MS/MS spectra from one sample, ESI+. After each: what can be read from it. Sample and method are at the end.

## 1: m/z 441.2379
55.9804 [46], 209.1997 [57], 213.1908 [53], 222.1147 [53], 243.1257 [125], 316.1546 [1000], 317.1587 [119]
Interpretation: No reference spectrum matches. Formula candidates: C25H33N2O5+, score 0.12. Retention 171 s.

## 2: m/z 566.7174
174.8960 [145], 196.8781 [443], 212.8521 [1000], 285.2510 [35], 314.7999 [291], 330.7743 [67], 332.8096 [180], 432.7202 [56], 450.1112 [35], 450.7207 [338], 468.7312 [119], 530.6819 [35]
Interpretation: Reads as inorganic or metal-containing ion. Retention 18 s.

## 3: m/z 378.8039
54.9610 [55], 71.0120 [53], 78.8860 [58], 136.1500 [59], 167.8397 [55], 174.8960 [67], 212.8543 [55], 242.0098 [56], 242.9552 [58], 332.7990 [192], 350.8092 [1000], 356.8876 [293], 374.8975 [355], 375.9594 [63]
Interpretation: Reads as inorganic or metal-containing ion. Retention 17 s.

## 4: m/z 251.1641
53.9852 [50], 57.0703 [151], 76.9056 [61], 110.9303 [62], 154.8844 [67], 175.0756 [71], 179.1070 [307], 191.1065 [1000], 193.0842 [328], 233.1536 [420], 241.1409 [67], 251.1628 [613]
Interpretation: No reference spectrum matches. No confident formula. Losses from the precursor: H2O to 233.1536. Fragments with one fitting formula: 57.0703 C4H9+. Retention 339 s.

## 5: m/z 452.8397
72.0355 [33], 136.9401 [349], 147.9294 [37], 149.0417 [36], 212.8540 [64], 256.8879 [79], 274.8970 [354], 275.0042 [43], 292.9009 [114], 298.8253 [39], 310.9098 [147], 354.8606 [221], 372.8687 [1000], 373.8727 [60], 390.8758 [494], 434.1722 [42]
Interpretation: Reads as inorganic or metal-containing ion. Retention 18 s.

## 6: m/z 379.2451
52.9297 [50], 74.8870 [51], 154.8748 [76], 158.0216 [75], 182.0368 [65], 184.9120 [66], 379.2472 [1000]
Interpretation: Best ion formula, uncertain: C20H36NaO5+. Another ion of the same compound would help confirm this. Retention 221 s.

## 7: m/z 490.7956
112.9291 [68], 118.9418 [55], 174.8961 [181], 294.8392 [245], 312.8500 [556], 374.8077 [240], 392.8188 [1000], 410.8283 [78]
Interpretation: Reads as inorganic or metal-containing ion. Retention 19 s.

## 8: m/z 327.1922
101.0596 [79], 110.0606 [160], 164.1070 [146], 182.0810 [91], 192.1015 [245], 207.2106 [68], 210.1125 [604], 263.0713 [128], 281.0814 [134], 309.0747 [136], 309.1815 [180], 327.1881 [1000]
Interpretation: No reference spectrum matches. Formula candidates: C16H27N2O5+, score 0.62. Top candidate: [M+H]+ of C16H26N2O5. If C16H27N2O5+: fragments: 309.1815 C16H25N2O4+, 210.1125 C11H16NO3+, 207.2106 C15H27+, 192.1015 C11H14NO2+, 182.0810 C9H12NO3+, 164.1070 C10H14NO+, 110.0606 C6H8NO+, 101.0596 C5H9O2+. Losses from the precursor: H2O to 309.1815. Retention 135 s.

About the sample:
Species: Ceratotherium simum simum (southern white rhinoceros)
Mass spectrometer: Q Exactive
Sample metadata: health: healthy; extract: methanol-water (1:1); setting: zoo; latitude and longitude as deposited: 32.88 N, 117.23 W; sex: female; material: feces; method: C18 reverse phase, positive ESI, Q Exactive
Project: SD Zoo - Rhino fecal samples 2019
Repository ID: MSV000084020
